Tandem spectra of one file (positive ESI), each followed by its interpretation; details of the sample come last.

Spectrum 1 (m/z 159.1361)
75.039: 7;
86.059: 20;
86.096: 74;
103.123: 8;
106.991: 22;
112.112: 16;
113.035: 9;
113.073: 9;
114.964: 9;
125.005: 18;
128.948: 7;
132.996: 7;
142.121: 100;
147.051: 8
Low-mass fragments fit 112.112 C7H14N+, 103.123 C5H15N2+, 86.096 C5H12N+, 86.059 C4H8NO+. Commonly read as 86.096 (leucine or isoleucine immonium), though other structures fit. Observed at 0.5 min.

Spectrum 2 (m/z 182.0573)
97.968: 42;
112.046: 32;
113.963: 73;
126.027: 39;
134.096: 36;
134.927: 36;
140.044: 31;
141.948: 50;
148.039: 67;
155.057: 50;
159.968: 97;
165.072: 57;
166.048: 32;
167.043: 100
No annotation. Observed at 0.6 min.

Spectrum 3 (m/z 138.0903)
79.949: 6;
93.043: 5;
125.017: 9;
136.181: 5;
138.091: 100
Best ion formula, uncertain: C8H12NO+. A better scan would help confirm this. Observed at 0.8 min.

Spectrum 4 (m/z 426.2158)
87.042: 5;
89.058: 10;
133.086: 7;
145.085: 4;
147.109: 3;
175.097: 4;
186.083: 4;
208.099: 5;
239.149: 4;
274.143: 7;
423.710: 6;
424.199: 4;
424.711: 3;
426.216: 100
Low-mass fragments fit 133.086 C6H13O3+, 89.058 C4H9O2+. Commonly read as 133.086 (polyethylene glycol unit), 89.058 (polyethylene glycol unit), though other structures fit. Observed at 3.2 min.

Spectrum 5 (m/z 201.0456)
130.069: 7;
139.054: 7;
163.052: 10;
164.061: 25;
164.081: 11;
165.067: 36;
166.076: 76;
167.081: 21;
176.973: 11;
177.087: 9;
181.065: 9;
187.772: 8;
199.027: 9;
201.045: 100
Likely formula C13H9Cl ([M+H]+, ion C13H10Cl+). Observed at 4.1 min.

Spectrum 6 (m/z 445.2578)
95.048: 100 <C6H7O+>;
213.123: 12;
219.095: 10;
233.118: 17 <C14H17O3+>;
331.203: 11 <C24H27O+>;
333.206: 16 <C20H29O4+>;
349.200: 13 <C20H29O5+ (loss of C6H8O)>;
373.214: 17 <C26H29O2+ (loss of H8O4)>;
391.226: 42 <C26H31O3+ (loss of 3 H2O)>;
392.230: 17;
409.232: 29;
410.243: 12 <C26H34O4+•>;
427.248: 78 <C26H35O5+ (loss of H2O)>;
428.248: 16
Best ion formula, uncertain: C26H37O6+. Confidence 0.82. Observed at 4.1 min.

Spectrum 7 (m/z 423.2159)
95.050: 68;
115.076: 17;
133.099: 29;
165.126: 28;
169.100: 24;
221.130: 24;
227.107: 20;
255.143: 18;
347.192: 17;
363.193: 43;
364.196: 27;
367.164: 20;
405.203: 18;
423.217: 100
Losses from the precursor: H2O to 405.203, C2H4O2 to 363.193. Low-mass fragments fit 169.100 C13H13+. Observed at 4.2 min.

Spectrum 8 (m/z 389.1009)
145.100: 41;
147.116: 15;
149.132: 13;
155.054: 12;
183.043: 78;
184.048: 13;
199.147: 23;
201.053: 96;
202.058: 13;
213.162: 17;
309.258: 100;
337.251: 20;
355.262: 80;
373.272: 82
Best ion formula, uncertain: C23H17O6+. Some main peaks are unassigned, so the spectrum may be mixed. Observed at 5.1 min.

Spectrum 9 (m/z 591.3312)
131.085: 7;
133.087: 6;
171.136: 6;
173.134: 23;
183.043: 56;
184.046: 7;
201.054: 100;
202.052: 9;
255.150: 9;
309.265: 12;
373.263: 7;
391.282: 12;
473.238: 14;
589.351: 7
Low-mass fragments fit 131.085 C10H11+. Observed at 5.1 min.

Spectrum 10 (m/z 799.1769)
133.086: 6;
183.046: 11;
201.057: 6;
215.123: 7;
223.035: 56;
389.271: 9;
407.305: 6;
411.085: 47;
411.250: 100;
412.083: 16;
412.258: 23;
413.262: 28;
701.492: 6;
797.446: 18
Best ion formula, uncertain: C46H32NaO12+. This ion alone may not settle the call. Some main peaks are unassigned, so the spectrum may be mixed. Observed at 5.1 min.

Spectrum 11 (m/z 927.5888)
89.059: 2 <C4H9O2+>;
133.085: 3 <C6H13O3+>;
177.113: 1;
227.200: 18 <C14H27O2+>;
228.203: 8;
727.401: 1 <C32H64NaO16+>;
728.411: 1;
923.637: 8;
924.635: 4;
925.555: 2;
925.632: 1;
926.057: 2;
927.588: 100 <C44H88NaO18+ precursor>
Tentatively CCCCCCCCCCCC(=O)OCCOCCOCCOCCOCCOCCOCCOCCOCCOCCOCCOCCOCCOCCOCCOCCO or a related isomer (C44H88O18, [M+Na]+). A better scan would help confirm this. Confidence 0.57. Observed at 6.2 min.
Candidates for C44H88O18 [M+Na]+, with the chance of each: CCCCCCCCCCCC(=O)OCCOCCOCCOCCOCCOCCOCCOCCOCCOCCOCCOCCOCCOCCOCCOCCO, p=57%; none of these, p=43%

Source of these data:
Sample origin: Homo sapiens
Mass spectrometer: maXis impact HD
Method: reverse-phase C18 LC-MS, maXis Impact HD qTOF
Material: stool (fecal swab)
Extract: 90% ethanol-water
Dataset: American Gut Phase 1 - Metabolomics
Tags: human, stool, fecal, metabolome
MassIVE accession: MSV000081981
